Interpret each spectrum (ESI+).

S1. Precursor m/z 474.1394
strong (>30%): 163.039 [C9H7O3+]
medium (5-30%): 150.055 [C8H8NO2+] 312.086 [C17H14NO5+]
weak (<5%): 85.029
What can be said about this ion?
Likely formula C23H23NO10 ([M+H]+, ion C23H24NO10+). tR 284 s.

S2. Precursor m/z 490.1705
strong (>30%): 328.117 [C18H18NO5+]
medium (5-30%): 163.039 [C9H7O3+] 166.086 [C9H12NO2+] 490.170 [precursor]
What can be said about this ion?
Tentative composition C24H28NO10+. tR 284 s.

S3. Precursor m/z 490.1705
strong (>30%): 328.117 [C18H18NO5+]
medium (5-30%): 163.039 [C9H7O3+] 166.086 [C9H12NO2+] 490.169 [precursor]
Identity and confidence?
Tentative composition C24H28NO10+. tR 285 s.

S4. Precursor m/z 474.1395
strong (>30%): 163.039 [C9H7O3+]
medium (5-30%): 150.055 [C8H8NO2+] 312.085 [C17H14NO5+] 336.874
Annotation?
Likely formula C23H23NO10 ([M+H]+, ion C23H24NO10+). tR 285 s.

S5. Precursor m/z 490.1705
strong (>30%): 328.117 [C18H18NO5+]
medium (5-30%): 163.039 [C9H7O3+] 166.086 [C9H12NO2+] 490.169 [precursor]
Identity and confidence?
Tentative composition C24H28NO10+. tR 286 s.

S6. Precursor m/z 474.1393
strong (>30%): 163.039 [C9H7O3+]
medium (5-30%): 150.055 [C8H8NO2+] 312.086 [C17H14NO5+]
weak (<5%): 336.865 85.029
Best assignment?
Likely formula C23H23NO10 ([M+H]+, ion C23H24NO10+). tR 286 s.

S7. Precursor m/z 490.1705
strong (>30%): 328.117 [C18H18NO5+]
medium (5-30%): 163.039 [C9H7O3+] 166.086 [C9H12NO2+] 336.874 490.171 [precursor]
weak (<5%): 336.836
Annotation?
Tentative composition C24H28NO10+. tR 287 s.

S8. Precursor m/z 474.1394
strong (>30%): 163.039 [C9H7O3+]
medium (5-30%): 150.055 [C8H8NO2+] 312.087 [C17H14NO5+]
weak (<5%): 336.853 85.029 336.892
What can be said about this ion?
Likely formula C23H23NO10 ([M+H]+, ion C23H24NO10+). tR 287 s.

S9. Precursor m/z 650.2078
strong (>30%): 163.039 [C9H7O3+] 164.070 [C9H10NO2+]
medium (5-30%): 326.100 [C15H18O8+•]
weak (<5%): 552.918
What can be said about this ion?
Likely formula C30H35NO15 ([M+H]+, ion C30H36NO15+). tR 292 s.

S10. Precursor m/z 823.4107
strong (>30%): 467.315 [C30H43O4+]
medium (5-30%): 661.360 [C36H53O11+] 823.409 [precursor] 643.345 [C36H51O10+] 421.308 449.305 [C30H41O3+]
weak (<5%): 485.330 264.091 380.759 461.368 237.973 67.941 77.098
Annotation?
Tentative composition C42H63O16+. tR 293 s.

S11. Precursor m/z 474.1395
strong (>30%): 163.039 [C9H7O3+]
medium (5-30%): 150.055 [C8H8NO2+] 312.087 [C17H14NO5+] 85.029 [C4H5O2+]
weak (<5%): 336.882 336.918 127.039
What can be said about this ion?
Likely formula C23H23NO10 ([M+H]+, ion C23H24NO10+). tR 293 s.

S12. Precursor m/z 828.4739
strong (>30%): 191.179 [C14H23+] 455.351 [C30H47O3+]
medium (5-30%): 203.179 [C15H23+] 205.194 217.194 [C16H25+] 409.346 [C29H45O+] 265.179 [C16H25O3+] 119.086 [C9H11+] 219.174 [C15H23O+] 277.179 [C17H25O3+] 336.907 201.164 [C15H21+] 263.165 [C16H23O3+] 745.611 245.153 [C16H21O2+] 336.948 245.226 [C18H29+] 251.163 109.101 [C8H13+] 177.164 [C13H21+] 437.340 [C30H45O2+] 121.102 [C9H13+]
What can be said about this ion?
[M+NH4]+ of C42H66O15; a weak lead is CC1(C)CCC2(C(=O)OC3OC(CO)C(O)C(O)C3O)CCC3(C)C(=CCC4C5(C)CCC(OC6OC(C(=O)O)C(O)C(O)C6O)C(C)(C)C5CCC43C)C2C1O or something close to it. tR 299 s.

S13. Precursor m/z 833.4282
strong (>30%): 833.430 [precursor] 657.396 [C36H58NaO9+] 639.389
medium (5-30%): 199.022 [C6H8NaO6+] 185.041 217.032 [C6H10NaO7+] 737.300 123.949 103.043 165.959 100.095 68.898 73.891
Annotation?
[M+Na]+ of C42H66O15; a weak lead is CC1(C)CCC2(C(=O)OC3OC(CO)C(O)C(O)C3O)CCC3(C)C(=CCC4C5(C)CCC(OC6OC(C(=O)O)C(O)C(O)C6O)C(C)(C)C5CCC43C)C2C1O or something close to it. Another ion of the same compound would help confirm this. tR 300 s.

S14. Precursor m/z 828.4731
strong (>30%): 191.179 [C14H23+] 455.352 [C30H47O3+] 203.179 [C15H23+]
medium (5-30%): 205.195 [C15H25+] 217.195 [C16H25+] 265.180 [C16H25O3+] 119.086 [C9H11+] 201.163 [C15H21+] 277.179 [C17H25O3+] 247.168 [C16H23O2+] 149.132 [C11H17+] 409.345 95.086 [C7H11+] 219.174 [C15H23O+] 189.163 [C14H21+] 263.163 121.101 [C9H13+] 163.149 [C12H19+] 237.147 611.723 217.160 [C15H21O+] 490.105
Which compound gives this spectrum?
[M+NH4]+ of C42H66O15; a weak lead is CC1(C)CCC2(C(=O)OC3OC(CO)C(O)C(O)C3O)CCC3(C)C(=CCC4C5(C)CCC(OC6OC(C(=O)O)C(O)C(O)C6O)C(C)(C)C5CCC43C)C2C1O or something close to it. tR 300 s.

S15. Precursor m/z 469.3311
strong (>30%): 469.331 [precursor]
medium (5-30%): 423.325 [C29H43O2+ (loss of CH2O2)] 451.320 [C30H43O3+ (loss of H2O)] 405.314 [C29H41O+ (loss of CH2O2 + H2O)] 189.164 [C14H21+] 149.132 [C11H17+]
weak (<5%): 203.179 233.155 [C15H21O2+] 175.148 [C13H19+] 201.967 104.078 451.379 414.467
What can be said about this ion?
Likely formula C30H44O4 ([M+H]+, ion C30H45O4+). tR 308 s.
Chance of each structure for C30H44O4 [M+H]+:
3-oxoglycyrrhetinic acid, CC1(C(=O)O)CCC2(C)CCC3(C)C(=CC(=O)C4C5(C)CCC(=O)C(C)(C)C5CCC43C)C2C1 (0.30)
CC1(C)CCC23CCC4(C)C(CCC5C6(C)CC(=O)C(=O)C(C)(C)C6CCC54C)C2C1OC3=O (0.11)
C=C(C)C1CCC2(C(=O)O)CCC3(C)C(CCC4C5(C)CC(=O)C(=O)C(C)(C)C5CCC43C)C12 (0.08)
CC1(C)CCC2(C(=O)O)CCC3(C)C(=CCC4C5(C)C=C(O)C(=O)C(C)(C)C5CCC43C)C2C1 (0.08)
CC1(C(=O)O)CCC2(C)CCC3(C)C(=CCC4C5(C)C(=O)C(=O)CC(C)(C)C5CCC43C)C2C1 (0.04)
not listed (0.39)

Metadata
Source: Pereskia grandifolia
MS platform: Orbitrap Fusion
Study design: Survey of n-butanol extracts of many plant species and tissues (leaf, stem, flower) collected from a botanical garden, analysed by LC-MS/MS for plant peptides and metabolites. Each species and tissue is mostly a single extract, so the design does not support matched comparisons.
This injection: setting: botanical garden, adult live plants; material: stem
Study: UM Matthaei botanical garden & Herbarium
Tags: Plant peptides
